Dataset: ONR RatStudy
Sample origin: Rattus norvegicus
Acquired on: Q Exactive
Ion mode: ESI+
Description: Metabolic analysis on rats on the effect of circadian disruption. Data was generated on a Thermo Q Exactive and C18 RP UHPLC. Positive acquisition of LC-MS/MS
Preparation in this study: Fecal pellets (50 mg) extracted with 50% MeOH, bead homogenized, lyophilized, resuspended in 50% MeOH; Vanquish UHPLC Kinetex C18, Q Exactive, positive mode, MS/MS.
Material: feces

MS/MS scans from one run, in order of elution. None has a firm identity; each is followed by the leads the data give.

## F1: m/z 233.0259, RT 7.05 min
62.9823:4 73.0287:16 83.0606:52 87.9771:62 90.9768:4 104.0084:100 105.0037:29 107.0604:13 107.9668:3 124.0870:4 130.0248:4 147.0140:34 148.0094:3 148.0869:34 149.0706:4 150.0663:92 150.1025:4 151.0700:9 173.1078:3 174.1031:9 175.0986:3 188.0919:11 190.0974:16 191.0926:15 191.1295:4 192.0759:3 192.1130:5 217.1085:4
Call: Low-mass fragments fit 73.0287 C3H5O2+.

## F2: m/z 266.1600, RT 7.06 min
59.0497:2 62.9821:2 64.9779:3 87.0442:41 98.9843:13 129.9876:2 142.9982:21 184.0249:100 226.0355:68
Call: Tentative composition C11H24NO6+. This scan alone may not settle the call. Much of the strong signal is not assigned to this ion.

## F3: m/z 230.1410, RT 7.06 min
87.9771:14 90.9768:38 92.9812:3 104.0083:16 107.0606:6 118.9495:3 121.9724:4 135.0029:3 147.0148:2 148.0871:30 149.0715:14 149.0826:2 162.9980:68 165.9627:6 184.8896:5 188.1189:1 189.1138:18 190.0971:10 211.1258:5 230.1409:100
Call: Tentative composition C12H16N5+. The call may need more than this one scan.

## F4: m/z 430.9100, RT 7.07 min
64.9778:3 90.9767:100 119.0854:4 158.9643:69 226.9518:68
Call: Reads as inorganic or metal-containing ion.

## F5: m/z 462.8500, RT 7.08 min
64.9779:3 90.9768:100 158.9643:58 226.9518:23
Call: Probably not a sample metabolite as such: salt cluster ion, C4H8O10Cl2Na6K+.

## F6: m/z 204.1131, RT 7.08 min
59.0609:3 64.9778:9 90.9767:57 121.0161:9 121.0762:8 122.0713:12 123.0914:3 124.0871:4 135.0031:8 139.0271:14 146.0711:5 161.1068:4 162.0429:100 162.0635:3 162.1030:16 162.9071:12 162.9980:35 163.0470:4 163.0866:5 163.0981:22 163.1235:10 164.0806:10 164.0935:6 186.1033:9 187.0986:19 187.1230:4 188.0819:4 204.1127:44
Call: Tentative composition C11H14N3O+. The call may need more than this one scan. Much of the strong signal is not assigned to this ion.

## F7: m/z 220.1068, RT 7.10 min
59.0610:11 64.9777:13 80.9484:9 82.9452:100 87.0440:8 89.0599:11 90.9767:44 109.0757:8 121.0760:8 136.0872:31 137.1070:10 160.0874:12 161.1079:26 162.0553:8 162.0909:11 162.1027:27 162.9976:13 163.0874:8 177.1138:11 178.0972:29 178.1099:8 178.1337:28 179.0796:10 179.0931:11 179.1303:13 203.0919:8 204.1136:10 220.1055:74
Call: Precursor loses C2H2O to 178.0972. Low-mass fragments fit 137.1070 C8H13N2+, 121.0760 C7H9N2+, 109.0757 C6H9N2+, 89.0599 C4H9O2+, 87.0440 C4H7O2+, 59.0610 C2H7N2+.

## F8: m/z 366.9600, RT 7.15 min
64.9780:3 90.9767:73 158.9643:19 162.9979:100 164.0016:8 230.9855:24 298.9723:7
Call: Reads as inorganic or metal-containing ion.
